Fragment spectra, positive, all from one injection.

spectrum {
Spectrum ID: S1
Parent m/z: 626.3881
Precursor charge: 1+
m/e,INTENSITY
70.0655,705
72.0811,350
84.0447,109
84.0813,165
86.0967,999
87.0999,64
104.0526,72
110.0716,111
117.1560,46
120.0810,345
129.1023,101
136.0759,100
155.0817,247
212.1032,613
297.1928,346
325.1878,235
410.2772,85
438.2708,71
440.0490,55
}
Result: [M+H]+ of C29H51N7O8; a weak lead is CCC(C)C(NC(=O)CNC(=O)C(CC(C)C)NC(=O)C1CCCN1)C(=O)NC(C(=O)NCC(=O)NCC(=O)O)C(C)CC or something close to it. Class: Polypeptides. Confidence 0.51. Retention 197 s.
Peaks:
- 438.2708 C21H36N5O5+
- 297.1928 C14H25N4O3+
- 212.1032 C9H14N3O3+
- 155.0817 C7H11N2O2+
- 136.0759 C8H10NO+
- 129.1023 C6H13N2O+
- 120.0810 C8H10N+
- 110.0716 C5H8N3+
- 86.0967 C5H12N+
- 84.0813 C5H10N+
- 84.0447 C4H6NO+
- 72.0811 C4H10N+
- 70.0655 C4H8N+

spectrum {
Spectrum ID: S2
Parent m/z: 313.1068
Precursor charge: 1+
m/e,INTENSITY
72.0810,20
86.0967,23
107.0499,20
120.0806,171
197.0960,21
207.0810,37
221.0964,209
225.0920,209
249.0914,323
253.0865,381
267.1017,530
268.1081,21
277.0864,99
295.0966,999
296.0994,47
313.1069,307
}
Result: Losses from the precursor: H2O to 295.0966, CH2O2 to 267.1017, C2H4O2 to 253.0865, CH2O2 + H2O to 249.0914. Small ions: 120.0806 C8H10N+. Possible markers: 120.0806 (phenylalanine immonium). Ranked ion formulas (unconfirmed): C10H21N2O7S+ (84% of fragment height). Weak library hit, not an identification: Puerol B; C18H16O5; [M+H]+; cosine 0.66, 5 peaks. Retention 203 s.

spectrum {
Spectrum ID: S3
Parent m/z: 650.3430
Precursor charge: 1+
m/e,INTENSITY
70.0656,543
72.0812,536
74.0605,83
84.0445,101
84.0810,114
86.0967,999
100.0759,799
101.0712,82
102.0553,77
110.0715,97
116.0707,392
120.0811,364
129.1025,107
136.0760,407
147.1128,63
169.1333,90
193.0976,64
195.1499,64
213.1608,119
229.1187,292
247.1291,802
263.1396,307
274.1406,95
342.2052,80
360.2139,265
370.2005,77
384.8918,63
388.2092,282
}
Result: Ion C31H48N5O10+, likely [M+H]+ of C31H47N5O10; structure open. Confidence 0.73. Retention 193 s.
Peaks:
- 388.2092 C17H30N3O7+
- 360.2139 C16H30N3O6+
- 274.1406 C11H20N3O5+
- 263.1396 C14H19N2O3+
- 247.1291 C10H19N2O5+
- 229.1187 C10H17N2O4+
- 213.1608 C11H21N2O2+
- 195.1499 C11H19N2O+
- 193.0976 C10H13N2O2+
- 169.1333 C9H17N2O+
- 147.1128 C6H15N2O2+
- 136.0760 C8H10NO+
- 129.1025 C6H13N2O+
- 120.0811 C8H10N+
- 116.0707 C5H10NO2+
- 110.0715 C5H8N3+
- 102.0553 C4H8NO2+
- 101.0712 C4H9N2O+
- 100.0759 C5H10NO+
- 86.0967 C5H12N+
- 84.0810 C5H10N+
- 84.0445 C4H6NO+
- 74.0605 C3H8NO+
- 72.0812 C4H10N+
- 70.0656 C4H8N+

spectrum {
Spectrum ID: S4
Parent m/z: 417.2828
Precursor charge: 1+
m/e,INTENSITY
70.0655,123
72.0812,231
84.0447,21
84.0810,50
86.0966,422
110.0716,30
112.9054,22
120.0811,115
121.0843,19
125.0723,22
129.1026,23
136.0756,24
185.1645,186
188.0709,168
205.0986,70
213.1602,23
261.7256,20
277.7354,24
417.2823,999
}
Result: Small ions: 129.1026 C6H13N2O+, 120.0811 C8H10N+, 86.0966 C5H12N+, 84.0810 C5H10N+, 84.0447 C4H6NO+, 72.0812 C4H10N+, 70.0655 C4H8N+. Possible markers: 120.0811 (phenylalanine immonium), 86.0966 (leucine or isoleucine immonium), 70.0655 (proline immonium). Ranked ion formulas (unconfirmed): C18H37N6O5+ (82% of fragment height). Retention 193 s.

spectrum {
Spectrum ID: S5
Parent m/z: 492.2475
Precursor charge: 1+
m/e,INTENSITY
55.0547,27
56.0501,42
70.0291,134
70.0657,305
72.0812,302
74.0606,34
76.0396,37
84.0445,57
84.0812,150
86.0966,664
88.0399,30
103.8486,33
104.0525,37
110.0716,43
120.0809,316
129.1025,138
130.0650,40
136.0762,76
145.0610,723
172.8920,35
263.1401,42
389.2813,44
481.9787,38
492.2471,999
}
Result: Best ion formula, uncertain: C26H35N3NaO5+. Another ion of the same compound would help confirm this. Confidence 0.53. Retention 195 s.
Peaks:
- 492.2471 C26H35N3NaO5+ precursor
- 145.0610 C5H9N2O3+
- 136.0762 C8H10NO+
- 130.0650 C9H8N+
- 129.1025 C6H13N2O+
- 120.0809 C8H10N+
- 110.0716 C5H8N3+
- 88.0399 C3H6NO2+
- 86.0966 C5H12N+
- 84.0812 C5H10N+
- 84.0445 C4H6NO+
- 76.0396 C2H6NO2+
- 74.0606 C3H8NO+
- 72.0812 C4H10N+
- 70.0657 C4H8N+
- 70.0291 C3H4NO+
- 56.0501 C3H6N+

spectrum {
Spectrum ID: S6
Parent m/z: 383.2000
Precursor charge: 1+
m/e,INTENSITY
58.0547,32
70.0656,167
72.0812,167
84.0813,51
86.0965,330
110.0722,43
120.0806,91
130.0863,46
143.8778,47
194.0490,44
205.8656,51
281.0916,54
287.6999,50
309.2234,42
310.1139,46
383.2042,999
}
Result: Small ions: 120.0806 C8H10N+, 86.0965 C5H12N+, 84.0813 C5H10N+, 72.0812 C4H10N+, 70.0656 C4H8N+. Possible markers: 120.0806 (phenylalanine immonium), 86.0965 (leucine or isoleucine immonium), 84.0813 (lysine or pipecolate immonium). Ranked ion formulas (unconfirmed): C19H31N2O4S+ (63% of fragment height). Retention 195 s.

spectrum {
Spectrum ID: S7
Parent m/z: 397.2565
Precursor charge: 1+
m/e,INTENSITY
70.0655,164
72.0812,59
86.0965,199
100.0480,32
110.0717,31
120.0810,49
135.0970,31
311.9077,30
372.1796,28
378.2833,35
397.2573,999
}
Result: Small ions: 120.0810 C8H10N+, 86.0965 C5H12N+, 72.0812 C4H10N+, 70.0655 C4H8N+. Possible markers: 120.0810 (phenylalanine immonium), 86.0965 (leucine or isoleucine immonium), 70.0655 (proline immonium). Retention 197 s.

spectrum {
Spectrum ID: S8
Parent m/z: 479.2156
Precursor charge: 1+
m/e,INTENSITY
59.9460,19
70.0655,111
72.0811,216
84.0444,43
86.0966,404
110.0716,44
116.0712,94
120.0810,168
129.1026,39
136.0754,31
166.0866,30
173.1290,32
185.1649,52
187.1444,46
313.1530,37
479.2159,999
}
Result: Small ions: 173.1290 C8H17N2O2+, 129.1026 C6H13N2O+, 120.0810 C8H10N+, 116.0712 C5H10NO2+, 86.0966 C5H12N+, 84.0444 C4H6NO+, 72.0811 C4H10N+, 70.0655 C4H8N+. Possible markers: 120.0810 (phenylalanine immonium), 86.0966 (leucine or isoleucine immonium), 70.0655 (proline immonium). Retention 200 s.

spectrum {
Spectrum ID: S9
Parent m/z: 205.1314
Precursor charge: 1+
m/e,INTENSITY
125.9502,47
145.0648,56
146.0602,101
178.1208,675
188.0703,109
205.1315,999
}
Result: Composition C10H18N2NaO+; not identified further. A better scan would help confirm this. Confidence 0.93. Retention 199 s.
Peaks:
- 205.1315 C10H18N2NaO+ precursor
- 178.1208 C9H17NNaO+ (loss of HCN)

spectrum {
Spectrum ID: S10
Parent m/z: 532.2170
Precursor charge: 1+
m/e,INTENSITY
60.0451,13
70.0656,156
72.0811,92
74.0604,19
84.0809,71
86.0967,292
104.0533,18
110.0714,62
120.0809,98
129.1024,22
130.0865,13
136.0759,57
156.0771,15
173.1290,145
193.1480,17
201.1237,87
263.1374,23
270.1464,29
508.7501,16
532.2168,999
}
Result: Small ions: 173.1290 C8H17N2O2+, 156.0771 C6H10N3O2+, 136.0759 C8H10NO+, 129.1024 C6H13N2O+, 120.0809 C8H10N+, 110.0714 C5H8N3+, 86.0967 C5H12N+, 84.0809 C5H10N+, 74.0604 C3H8NO+, 72.0811 C4H10N+, 70.0656 C4H8N+. Possible markers: 136.0759 (tyrosine immonium), 120.0809 (phenylalanine immonium), 110.0714 (histidine immonium). Retention 195 s.

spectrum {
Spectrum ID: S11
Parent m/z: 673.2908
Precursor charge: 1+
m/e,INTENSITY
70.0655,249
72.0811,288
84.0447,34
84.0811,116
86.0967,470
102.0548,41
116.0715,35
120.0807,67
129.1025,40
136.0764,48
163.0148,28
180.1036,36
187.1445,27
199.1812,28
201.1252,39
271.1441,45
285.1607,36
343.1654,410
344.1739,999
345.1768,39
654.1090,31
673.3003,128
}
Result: Small ions: 120.0807 C8H10N+, 86.0967 C5H12N+, 84.0811 C5H10N+, 72.0811 C4H10N+, 70.0655 C4H8N+. Possible markers: 86.0967 (leucine or isoleucine immonium), 70.0655 (proline immonium). Ranked ion formulas (unconfirmed): C41H41N2O7+ (88% of fragment height). Retention 202 s.

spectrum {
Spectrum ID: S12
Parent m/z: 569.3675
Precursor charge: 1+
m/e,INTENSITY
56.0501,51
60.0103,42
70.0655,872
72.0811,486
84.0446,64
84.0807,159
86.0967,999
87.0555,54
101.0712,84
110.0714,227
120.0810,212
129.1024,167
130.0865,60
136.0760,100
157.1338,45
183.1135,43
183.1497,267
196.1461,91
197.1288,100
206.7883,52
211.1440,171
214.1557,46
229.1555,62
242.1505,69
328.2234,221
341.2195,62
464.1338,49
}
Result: Ion C27H49N6O7+, likely [M+H]+ of C27H48N6O7; structure open. Confidence 0.87. Retention 195 s.
Peaks:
- 341.2195 C16H29N4O4+
- 328.2234 C16H30N3O4+
- 242.1505 C11H20N3O3+
- 229.1555 C11H21N2O3+
- 214.1557 C10H20N3O2+
- 211.1440 C11H19N2O2+
- 197.1288 C10H17N2O2+
- 183.1497 C10H19N2O+
- 183.1135 C9H15N2O2+
- 157.1338 C8H17N2O+
- 136.0760 C8H10NO+
- 130.0865 C6H12NO2+
- 129.1024 C6H13N2O+
- 120.0810 C8H10N+
- 110.0714 C5H8N3+
- 101.0712 C4H9N2O+
- 87.0555 C3H7N2O+
- 86.0967 C5H12N+
- 84.0807 C5H10N+
- 84.0446 C4H6NO+
- 72.0811 C4H10N+
- 70.0655 C4H8N+
- 56.0501 C3H6N+

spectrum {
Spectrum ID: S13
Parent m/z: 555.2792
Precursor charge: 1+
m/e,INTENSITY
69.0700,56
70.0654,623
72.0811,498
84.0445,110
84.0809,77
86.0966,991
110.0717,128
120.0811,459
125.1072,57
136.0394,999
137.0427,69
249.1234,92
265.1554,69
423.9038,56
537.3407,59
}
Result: Best ion formula, uncertain: C26H45NNaO8S+. What was isolated is the M+1 isotope of that ion. Confidence 0.64. Retention 202 s.

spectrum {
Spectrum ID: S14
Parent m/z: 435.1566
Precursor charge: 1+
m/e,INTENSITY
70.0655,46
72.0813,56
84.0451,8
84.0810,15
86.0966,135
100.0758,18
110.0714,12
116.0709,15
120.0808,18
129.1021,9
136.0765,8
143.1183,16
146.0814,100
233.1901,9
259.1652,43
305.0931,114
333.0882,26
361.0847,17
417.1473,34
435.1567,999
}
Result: Ion C19H28N2NaO6S+, likely [M+Na]+ of C19H28N2O6S; structure open. A better scan would help confirm this. Confidence 0.83. Retention 193 s.
Ranked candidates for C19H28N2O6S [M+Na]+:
- CC(C)(CO)C(O)C(=O)NCCC(=O)NCCSC(=O)C(O)c1ccccc1 (in silico) 0.13
- CC(C)(CO)C(O)C(=O)NCCC(=O)NCCSC(=O)Cc1ccc(O)cc1 (in silico) 0.04
- something else 0.83
Peaks:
- 435.1567 C19H28N2NaO6S+ precursor
- 417.1473 C19H26N2NaO5S+ (loss of H2O)
- 361.0847 C15H18N2NaO5S+ (loss of C4H10O)
- 333.0882 C14H18N2NaO4S+
- 305.0931 C13H18N2NaO3S+
- 259.1652 C12H23N2O4+
- 233.1901 C16H25O+
- 146.0814 C6H12NO3+
- 143.1183 C7H15N2O+
- 136.0765 C8H10NO+
- 129.1021 C6H13N2O+
- 120.0808 C8H10N+
- 116.0709 C5H10NO2+
- 100.0758 C5H10NO+
- 86.0966 C5H12N+
- 84.0810 C5H10N+
- 84.0451 C4H6NO+
- 72.0813 C4H10N+
- 70.0655 C4H8N+

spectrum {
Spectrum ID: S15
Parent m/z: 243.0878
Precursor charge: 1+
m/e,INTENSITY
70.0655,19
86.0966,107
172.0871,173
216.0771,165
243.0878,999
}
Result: [M+H]+ of C12H10N4O2, probably lumichrome, Cc1cc2nc3[nH]c(=O)[nH]c(=O)c3nc2cc1C. Class: Pteridines and derivatives. Confidence 0.88. Retention 192 s.
Ranked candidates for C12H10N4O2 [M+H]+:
- lumichrome, Cc1cc2nc3[nH]c(=O)[nH]c(=O)c3nc2cc1C 0.88
- something else 0.12
Peaks:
- 243.0878 C12H11N4O2+ precursor
- 216.0771 C11H10N3O2+ (loss of HCN)
- 172.0871 C10H10N3+ (loss of C2HNO2)

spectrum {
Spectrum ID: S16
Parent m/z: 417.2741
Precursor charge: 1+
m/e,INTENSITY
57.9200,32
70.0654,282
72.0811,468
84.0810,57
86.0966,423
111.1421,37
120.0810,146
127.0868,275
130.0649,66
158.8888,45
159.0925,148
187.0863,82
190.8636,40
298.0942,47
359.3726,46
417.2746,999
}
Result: Small ions: 159.0925 C10H11N2+, 130.0649 C9H8N+, 127.0868 C6H11N2O+, 120.0810 C8H10N+, 86.0966 C5H12N+, 84.0810 C5H10N+, 72.0811 C4H10N+, 70.0654 C4H8N+. Possible markers: 159.0925 (tryptophan immonium), 120.0810 (phenylalanine immonium), 86.0966 (leucine or isoleucine immonium). Ranked ion formulas (unconfirmed): C24H37N2O4+ (76% of fragment height). Retention 200 s.

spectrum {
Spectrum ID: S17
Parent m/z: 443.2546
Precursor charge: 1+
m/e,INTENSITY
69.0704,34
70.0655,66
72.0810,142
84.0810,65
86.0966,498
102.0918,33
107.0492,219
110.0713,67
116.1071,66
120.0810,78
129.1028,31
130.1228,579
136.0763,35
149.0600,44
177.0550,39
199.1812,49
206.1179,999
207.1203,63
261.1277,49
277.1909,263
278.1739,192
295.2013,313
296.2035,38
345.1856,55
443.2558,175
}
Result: Ion C25H35N2O5+, likely [M+H]+ of C25H34N2O5; structure open. A better scan would help confirm this. Confidence 0.74. Retention 198 s.
Ranked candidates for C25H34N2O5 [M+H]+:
- O=C(CCc1ccc(O)cc1)NCCCN(CCCCO)C(=O)CCc1ccc(O)cc1 (in silico) 0.13
- something else 0.87
Peaks:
- 443.2558 C25H35N2O5+ precursor
- 345.1856 C24H25O2+ (loss of CH10N2O3)
- 295.2013 C16H27N2O3+
- 277.1909 C16H25N2O2+
- 206.1179 C12H16NO2+
- 199.1812 C11H23N2O+
- 149.0600 C9H9O2+
- 130.1228 C7H16NO+
- 120.0810 C8H10N+
- 116.1071 C6H14NO+
- 107.0492 C7H7O+
- 86.0966 C5H12N+
- 84.0810 C5H10N+
- 72.0810 C4H10N+
- 70.0655 C4H8N+

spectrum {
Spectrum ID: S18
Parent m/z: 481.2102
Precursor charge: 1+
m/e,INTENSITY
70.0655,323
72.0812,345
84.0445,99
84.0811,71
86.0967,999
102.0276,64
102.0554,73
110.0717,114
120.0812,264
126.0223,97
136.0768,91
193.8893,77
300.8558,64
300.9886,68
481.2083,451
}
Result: Small ions: 120.0812 C8H10N+, 102.0554 C4H8NO2+, 86.0967 C5H12N+, 84.0811 C5H10N+, 84.0445 C4H6NO+, 72.0812 C4H10N+, 70.0655 C4H8N+. Possible markers: 120.0812 (phenylalanine immonium), 86.0967 (leucine or isoleucine immonium), 70.0655 (proline immonium). Retention 197 s.

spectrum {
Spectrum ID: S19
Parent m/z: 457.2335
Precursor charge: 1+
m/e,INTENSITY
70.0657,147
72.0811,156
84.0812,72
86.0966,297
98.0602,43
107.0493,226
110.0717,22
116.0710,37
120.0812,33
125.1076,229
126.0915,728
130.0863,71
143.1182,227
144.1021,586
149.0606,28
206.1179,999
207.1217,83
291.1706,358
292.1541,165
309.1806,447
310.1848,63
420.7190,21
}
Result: Best ion formula, uncertain: C25H33N2O6+. Confidence 0.50. Retention 199 s.
Ranked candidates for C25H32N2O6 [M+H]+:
- O=C(O)CCCN(CCCNC(=O)CCc1ccc(O)cc1)C(=O)CCc1ccc(O)cc1 (in silico) 0.12
- something else 0.88
Peaks:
- 309.1806 C16H25N2O4+
- 292.1541 C16H22NO4+
- 291.1706 C16H23N2O3+
- 206.1179 C12H16NO2+
- 144.1021 C7H14NO2+
- 143.1182 C7H15N2O+
- 130.0863 C6H12NO2+
- 126.0915 C7H12NO+
- 125.1076 C7H13N2+
- 107.0493 C7H7O+
- 98.0602 C5H8NO+
- 86.0966 C5H12N+
- 84.0812 C5H10N+
- 72.0811 C4H10N+
- 70.0657 C4H8N+

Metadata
Sample origin: Mus musculus
MS platform: Q Exactive
This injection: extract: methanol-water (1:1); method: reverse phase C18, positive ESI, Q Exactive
Data set: ABX 3D Mouse Plates 1-16
